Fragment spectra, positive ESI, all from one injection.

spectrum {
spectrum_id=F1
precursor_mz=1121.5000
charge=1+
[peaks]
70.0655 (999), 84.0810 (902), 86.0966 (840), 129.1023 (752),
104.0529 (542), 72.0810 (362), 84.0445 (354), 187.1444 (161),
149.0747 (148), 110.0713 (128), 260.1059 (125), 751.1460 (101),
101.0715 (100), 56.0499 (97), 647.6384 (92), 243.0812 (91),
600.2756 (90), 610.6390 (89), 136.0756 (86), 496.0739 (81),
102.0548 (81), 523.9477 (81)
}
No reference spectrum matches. No formula scored well. By mass alone: 136.0756 C8H10NO+, 129.1023 C6H13N2O+, 110.0713 C5H8N3+, 102.0548 C4H8NO2+, 101.0715 C4H9N2O+, 86.0966 C5H12N+, 84.0810 C5H10N+, 84.0445 C4H6NO+, 72.0810 C4H10N+, 70.0655 C4H8N+, 56.0499 C3H6N+. RT = 3.8 min

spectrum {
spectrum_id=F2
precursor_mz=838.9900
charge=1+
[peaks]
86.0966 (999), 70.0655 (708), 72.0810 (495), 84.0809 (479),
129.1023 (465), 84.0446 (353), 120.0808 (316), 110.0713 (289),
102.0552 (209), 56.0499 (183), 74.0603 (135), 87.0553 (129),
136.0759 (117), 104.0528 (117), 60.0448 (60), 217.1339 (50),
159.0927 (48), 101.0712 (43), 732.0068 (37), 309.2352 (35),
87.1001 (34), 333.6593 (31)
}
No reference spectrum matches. No formula scored well. By mass alone: 136.0759 C8H10NO+, 129.1023 C6H13N2O+, 120.0808 C8H10N+, 110.0713 C5H8N3+, 102.0552 C4H8NO2+, 87.0553 C3H7N2O+, 86.0966 C5H12N+, 84.0809 C5H10N+, 84.0446 C4H6NO+, 74.0603 C3H8NO+, 72.0810 C4H10N+, 70.0655 C4H8N+, 60.0448 C2H6NO+, 56.0499 C3H6N+. RT = 4.4 min

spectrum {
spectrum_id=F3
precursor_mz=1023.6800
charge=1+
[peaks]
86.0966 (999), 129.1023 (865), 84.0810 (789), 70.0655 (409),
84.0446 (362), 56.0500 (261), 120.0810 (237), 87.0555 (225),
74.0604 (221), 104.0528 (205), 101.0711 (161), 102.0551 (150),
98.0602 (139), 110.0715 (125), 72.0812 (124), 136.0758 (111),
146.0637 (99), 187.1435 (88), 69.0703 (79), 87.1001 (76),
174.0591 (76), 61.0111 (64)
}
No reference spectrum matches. No formula scored well. By mass alone: 136.0758 C8H10NO+, 129.1023 C6H13N2O+, 120.0810 C8H10N+, 110.0715 C5H8N3+, 102.0551 C4H8NO2+, 101.0711 C4H9N2O+, 98.0602 C5H8NO+, 87.0555 C3H7N2O+, 86.0966 C5H12N+, 84.0810 C5H10N+, 84.0446 C4H6NO+, 74.0604 C3H8NO+, 72.0812 C4H10N+, 70.0655 C4H8N+, 69.0703 C5H9+, 56.0500 C3H6N+. RT = 4.0 min

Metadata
Source: Mus musculus
MS platform: Q Exactive
Study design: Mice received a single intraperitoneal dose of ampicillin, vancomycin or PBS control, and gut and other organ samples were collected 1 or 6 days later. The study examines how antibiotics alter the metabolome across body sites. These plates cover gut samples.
Material: liver
Method: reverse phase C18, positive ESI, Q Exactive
Extract: methanol-water (1:1)
Dataset: ABX 3D Mouse Plates 1-16
